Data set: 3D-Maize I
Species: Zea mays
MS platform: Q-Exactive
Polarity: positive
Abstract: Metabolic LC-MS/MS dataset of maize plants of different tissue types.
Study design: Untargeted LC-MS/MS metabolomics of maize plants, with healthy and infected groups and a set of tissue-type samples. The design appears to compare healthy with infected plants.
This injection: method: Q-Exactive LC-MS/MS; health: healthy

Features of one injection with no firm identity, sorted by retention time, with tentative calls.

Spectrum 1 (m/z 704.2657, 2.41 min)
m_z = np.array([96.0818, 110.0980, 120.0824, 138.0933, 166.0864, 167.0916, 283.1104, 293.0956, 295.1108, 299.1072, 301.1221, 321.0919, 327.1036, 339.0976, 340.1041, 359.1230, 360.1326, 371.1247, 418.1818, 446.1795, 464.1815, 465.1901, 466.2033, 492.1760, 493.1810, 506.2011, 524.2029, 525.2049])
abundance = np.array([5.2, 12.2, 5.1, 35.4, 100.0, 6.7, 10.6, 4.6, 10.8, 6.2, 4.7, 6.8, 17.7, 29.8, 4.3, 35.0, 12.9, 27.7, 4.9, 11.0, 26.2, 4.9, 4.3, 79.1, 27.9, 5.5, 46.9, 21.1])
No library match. No confident formula. Losses from the precursor: C6H12O6 to 524.2029. Low-mass fragments fit 96.0818 C6H10N+.

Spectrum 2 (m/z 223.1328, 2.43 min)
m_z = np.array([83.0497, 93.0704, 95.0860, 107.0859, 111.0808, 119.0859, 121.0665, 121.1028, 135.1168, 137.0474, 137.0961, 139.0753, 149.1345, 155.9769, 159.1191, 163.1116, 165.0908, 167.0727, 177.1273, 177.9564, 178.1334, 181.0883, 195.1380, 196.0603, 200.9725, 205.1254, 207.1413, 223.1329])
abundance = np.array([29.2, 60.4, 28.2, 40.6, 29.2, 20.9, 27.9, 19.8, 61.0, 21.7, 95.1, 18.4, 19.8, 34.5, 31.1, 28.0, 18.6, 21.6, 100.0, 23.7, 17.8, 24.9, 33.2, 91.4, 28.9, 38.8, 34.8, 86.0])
Likely formula C13H18O3 ([M+H]+, ion C13H19O3+).

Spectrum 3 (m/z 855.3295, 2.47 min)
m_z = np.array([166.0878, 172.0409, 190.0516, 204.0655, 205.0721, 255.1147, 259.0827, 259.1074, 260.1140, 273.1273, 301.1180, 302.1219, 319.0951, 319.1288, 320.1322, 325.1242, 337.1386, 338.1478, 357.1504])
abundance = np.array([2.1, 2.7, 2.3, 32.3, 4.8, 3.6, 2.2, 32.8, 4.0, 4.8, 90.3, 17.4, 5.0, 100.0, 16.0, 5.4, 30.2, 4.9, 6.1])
label = ["", "", "", "C11H10NO3+", "", "", "", "C14H15N2O3+", "C11H18NO6+", "C20H17O+", "C16H17N2O4+", "", "C15H15N2O6+", "C16H19N2O5+", "", "", "", "", ""]
Ion formula probably C41H51N4O16+.

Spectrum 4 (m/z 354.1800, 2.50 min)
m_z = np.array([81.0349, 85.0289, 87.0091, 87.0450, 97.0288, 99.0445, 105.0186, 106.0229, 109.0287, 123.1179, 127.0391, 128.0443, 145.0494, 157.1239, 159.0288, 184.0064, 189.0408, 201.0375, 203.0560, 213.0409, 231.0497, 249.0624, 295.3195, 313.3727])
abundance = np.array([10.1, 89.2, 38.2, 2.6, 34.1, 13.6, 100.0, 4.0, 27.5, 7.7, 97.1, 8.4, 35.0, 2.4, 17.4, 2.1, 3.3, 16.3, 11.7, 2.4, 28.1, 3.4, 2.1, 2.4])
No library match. No confident formula. Low-mass fragments fit 123.1179 C9H15+, 109.0287 C6H5O2+, 105.0186 C3H5O4+, 99.0445 C5H7O2+, 97.0288 C5H5O2+, 85.0289 C4H5O2+.

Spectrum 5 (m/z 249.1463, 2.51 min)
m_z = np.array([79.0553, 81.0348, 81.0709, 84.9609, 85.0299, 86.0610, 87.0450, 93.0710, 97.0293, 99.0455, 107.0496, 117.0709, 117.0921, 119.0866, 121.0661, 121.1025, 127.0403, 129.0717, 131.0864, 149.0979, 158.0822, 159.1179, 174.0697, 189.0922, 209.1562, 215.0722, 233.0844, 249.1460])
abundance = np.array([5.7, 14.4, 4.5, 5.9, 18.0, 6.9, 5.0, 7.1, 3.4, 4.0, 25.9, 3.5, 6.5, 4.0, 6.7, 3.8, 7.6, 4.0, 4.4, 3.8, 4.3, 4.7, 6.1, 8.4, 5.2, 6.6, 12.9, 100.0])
Ion formula C13H22NaO3+; adduct and structure open. Another ion of the same compound would help confirm this.

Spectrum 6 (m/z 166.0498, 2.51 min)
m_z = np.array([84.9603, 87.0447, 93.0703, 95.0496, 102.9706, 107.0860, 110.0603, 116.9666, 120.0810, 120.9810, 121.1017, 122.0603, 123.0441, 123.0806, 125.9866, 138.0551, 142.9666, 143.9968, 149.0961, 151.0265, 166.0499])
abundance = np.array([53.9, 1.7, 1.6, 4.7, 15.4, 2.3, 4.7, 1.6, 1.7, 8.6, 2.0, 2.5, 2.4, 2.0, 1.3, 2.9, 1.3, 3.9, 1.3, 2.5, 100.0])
Probably not a sample metabolite as such: calcium adduct ion, CaC2H12N3O3+.

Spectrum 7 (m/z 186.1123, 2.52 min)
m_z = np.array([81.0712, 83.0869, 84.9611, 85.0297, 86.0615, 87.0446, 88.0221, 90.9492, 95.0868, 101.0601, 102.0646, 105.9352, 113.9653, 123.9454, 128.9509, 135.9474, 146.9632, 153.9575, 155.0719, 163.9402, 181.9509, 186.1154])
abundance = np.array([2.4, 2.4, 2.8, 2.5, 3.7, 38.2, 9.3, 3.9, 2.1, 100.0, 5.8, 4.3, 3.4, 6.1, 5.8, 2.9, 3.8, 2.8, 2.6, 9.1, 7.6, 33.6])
label = ["", "", "", "", "", "C4H7O2+ loss of C5H9NO", "", "", "", "C5H9O2+ loss of C4H7NO", "", "", "", "", "", "", "", "", "", "", "", ""]
Ion formula probably C9H16NO3+.

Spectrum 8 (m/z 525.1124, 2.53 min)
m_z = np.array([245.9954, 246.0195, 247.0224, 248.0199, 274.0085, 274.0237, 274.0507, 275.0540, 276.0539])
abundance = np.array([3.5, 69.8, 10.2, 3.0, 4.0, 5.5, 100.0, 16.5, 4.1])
Ion formula probably C24H26N2NaO6S2+.

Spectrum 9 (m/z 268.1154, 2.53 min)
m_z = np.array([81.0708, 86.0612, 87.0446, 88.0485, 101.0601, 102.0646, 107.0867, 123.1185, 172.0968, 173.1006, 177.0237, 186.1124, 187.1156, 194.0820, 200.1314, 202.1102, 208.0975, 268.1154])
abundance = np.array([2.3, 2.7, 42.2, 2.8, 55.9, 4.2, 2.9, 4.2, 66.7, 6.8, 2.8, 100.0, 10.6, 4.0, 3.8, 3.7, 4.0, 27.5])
label = ["", "", "C4H7O2+", "", "C5H9O2+", "", "", "", "C8H14NO3+ loss of C3H5NaO2", "", "", "C9H16NO3+ loss of C2H3NaO2", "", "", "", "", "", "C11H19NNaO5+ precursor"]
Likely formula C11H19NO5 ([M+Na]+, ion C11H19NNaO5+). Another ion of the same compound would help confirm this.

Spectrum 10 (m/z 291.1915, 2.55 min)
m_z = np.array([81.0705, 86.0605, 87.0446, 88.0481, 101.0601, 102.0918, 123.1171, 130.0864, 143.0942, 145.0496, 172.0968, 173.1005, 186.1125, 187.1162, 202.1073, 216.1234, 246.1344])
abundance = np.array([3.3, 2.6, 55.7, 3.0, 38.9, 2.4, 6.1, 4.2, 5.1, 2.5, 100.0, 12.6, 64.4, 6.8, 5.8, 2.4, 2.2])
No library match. Ranked ion formulas (unconfirmed): C13H27N2O5+ (81% of fragment height). Low-mass fragments fit 123.1171 C9H15+, 101.0601 C5H9O2+, 87.0446 C4H7O2+.

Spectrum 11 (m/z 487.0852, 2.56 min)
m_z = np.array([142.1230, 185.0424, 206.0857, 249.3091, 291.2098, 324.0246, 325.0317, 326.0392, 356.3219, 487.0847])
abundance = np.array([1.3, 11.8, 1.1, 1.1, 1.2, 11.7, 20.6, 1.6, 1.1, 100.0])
label = ["", "C6H10NaO5+", "", "", "", "C15H9NaO7+•", "C15H10NaO7+", "", "", "C21H20NaO12+ precursor"]
Tentatively Hyperoside, O=c1c(OC2OC(CO)C(O)C(O)C2O)c(-c2ccc(O)c(O)c2)oc2cc(O)cc(O)c12 or a related isomer (C21H20O12, [M+Na]+). Class: Flavonoids.
Ranked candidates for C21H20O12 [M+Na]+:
Hyperoside, O=c1c(OC2OC(CO)C(O)C(O)C2O)c(-c2ccc(O)c(O)c2)oc2cc(O)cc(O)c12 0.64
Isoquercitroside, O=c1c(OC2OC(C(O)CO)C(O)C2O)c(-c2ccc(O)c(O)c2)oc2cc(O)cc(O)c12 0.08
none of these 0.28

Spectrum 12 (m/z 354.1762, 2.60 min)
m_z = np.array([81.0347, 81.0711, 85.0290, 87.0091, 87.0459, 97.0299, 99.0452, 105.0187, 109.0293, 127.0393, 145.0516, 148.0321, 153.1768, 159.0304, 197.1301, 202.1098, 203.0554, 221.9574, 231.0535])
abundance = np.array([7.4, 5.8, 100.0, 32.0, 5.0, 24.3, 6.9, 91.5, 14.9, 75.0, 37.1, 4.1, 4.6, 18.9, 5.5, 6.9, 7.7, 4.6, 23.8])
label = ["C5H5O+", "C6H9+", "C4H5O2+", "", "", "", "C5H7O2+", "C3H5O4+", "C6H5O2+", "C6H7O3+", "", "", "", "", "", "", "", "", ""]
Likely formula C14H24O9 ([M+NH4]+, ion C14H28NO9+). Another ion of the same compound would help confirm this.

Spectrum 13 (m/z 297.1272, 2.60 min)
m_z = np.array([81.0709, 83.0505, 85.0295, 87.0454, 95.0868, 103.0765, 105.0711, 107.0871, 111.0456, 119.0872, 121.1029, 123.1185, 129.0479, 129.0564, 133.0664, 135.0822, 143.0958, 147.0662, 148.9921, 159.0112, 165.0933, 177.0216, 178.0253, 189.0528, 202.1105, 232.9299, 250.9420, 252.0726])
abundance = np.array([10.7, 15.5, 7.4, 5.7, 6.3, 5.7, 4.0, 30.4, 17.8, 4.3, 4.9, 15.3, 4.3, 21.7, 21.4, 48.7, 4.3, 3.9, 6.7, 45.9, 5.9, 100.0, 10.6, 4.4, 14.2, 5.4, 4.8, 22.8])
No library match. No confident formula. Low-mass fragments fit 103.0765 C5H11O2+, 81.0709 C6H9+.

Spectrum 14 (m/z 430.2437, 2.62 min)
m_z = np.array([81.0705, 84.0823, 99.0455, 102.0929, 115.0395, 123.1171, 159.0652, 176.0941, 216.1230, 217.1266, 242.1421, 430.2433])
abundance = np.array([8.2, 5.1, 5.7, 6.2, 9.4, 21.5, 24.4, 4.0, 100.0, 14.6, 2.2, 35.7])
label = ["C6H9+", "", "", "", "C5H7O3+", "C9H15+", "C7H11O4+", "", "C10H18NO4+", "", "", "C21H36NO8+ precursor"]
[M+H]+ of C21H35NO8, probably COC(=O)CCC(=O)OCCN1C(C)(C)CC(OC(=O)CCC(=O)OC)CC1(C)C. Class: Carboxylic acids and derivatives.
Ranked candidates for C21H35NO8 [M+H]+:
COC(=O)CCC(=O)OCCN1C(C)(C)CC(OC(=O)CCC(=O)OC)CC1(C)C 0.78
none of these 0.22

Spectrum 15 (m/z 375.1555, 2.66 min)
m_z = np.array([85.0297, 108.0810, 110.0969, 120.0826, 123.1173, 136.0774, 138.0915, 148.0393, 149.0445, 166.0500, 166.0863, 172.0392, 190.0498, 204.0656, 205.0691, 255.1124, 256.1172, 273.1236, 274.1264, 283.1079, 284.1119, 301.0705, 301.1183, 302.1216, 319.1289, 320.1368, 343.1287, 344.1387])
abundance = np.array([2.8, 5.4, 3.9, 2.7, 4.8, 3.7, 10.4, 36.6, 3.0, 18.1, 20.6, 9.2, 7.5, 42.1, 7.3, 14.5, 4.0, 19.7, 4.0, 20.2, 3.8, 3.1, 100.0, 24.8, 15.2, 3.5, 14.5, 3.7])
label = ["", "C7H10N+", "", "", "C9H15+", "", "C8H12NO+", "C8H6NO2+", "", "C8H8NO3+", "C9H12NO2+", "C10H6NO2+", "C10H8NO3+", "C11H10NO3+", "", "C15H15N2O2+", "", "C15H17N2O3+", "", "C16H15N2O3+ loss of C3H8O3", "", "", "C16H17N2O4+ loss of C3H6O2", "", "C16H19N2O5+ loss of C3H4O", "", "C18H19N2O5+ loss of CH4O", ""]
Likely formula C19H22N2O6 ([M+H]+, ion C19H23N2O6+).

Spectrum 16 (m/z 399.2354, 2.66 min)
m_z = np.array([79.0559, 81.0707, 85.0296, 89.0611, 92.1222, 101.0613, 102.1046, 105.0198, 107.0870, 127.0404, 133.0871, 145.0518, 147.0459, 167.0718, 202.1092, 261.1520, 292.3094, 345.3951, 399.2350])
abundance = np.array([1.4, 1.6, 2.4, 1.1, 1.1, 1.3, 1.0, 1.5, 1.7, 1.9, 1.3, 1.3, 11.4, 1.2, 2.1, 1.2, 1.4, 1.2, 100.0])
Ion formula probably C19H36NaO7+. Another ion of the same compound would help confirm this.

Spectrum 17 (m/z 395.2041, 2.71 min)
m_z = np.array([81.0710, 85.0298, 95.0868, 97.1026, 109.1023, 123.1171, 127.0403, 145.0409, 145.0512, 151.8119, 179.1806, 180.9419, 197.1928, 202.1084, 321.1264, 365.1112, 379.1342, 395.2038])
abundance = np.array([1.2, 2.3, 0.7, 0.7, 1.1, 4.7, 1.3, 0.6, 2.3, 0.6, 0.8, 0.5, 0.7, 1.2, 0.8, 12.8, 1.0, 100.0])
Ion formula probably C19H32NaO7+. This spectrum alone may not be enough to confirm it.

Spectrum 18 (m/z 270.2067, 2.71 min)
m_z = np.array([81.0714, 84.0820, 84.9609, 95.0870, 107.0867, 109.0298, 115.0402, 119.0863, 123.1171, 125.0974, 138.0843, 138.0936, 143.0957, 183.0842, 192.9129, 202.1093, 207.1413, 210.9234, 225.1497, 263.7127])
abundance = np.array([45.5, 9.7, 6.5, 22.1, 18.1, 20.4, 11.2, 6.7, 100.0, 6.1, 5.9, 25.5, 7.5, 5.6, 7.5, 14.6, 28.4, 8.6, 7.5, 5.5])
Ion formula probably C15H28NO3+.

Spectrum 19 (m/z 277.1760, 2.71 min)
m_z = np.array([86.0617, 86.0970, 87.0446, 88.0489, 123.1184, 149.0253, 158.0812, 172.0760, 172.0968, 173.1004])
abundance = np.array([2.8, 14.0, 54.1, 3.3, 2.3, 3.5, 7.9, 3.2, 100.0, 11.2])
label = ["", "C5H12N+", "C4H7O2+", "", "", "", "C7H12NO3+", "", "C8H14NO3+", ""]
Ion formula probably C12H25N2O5+.
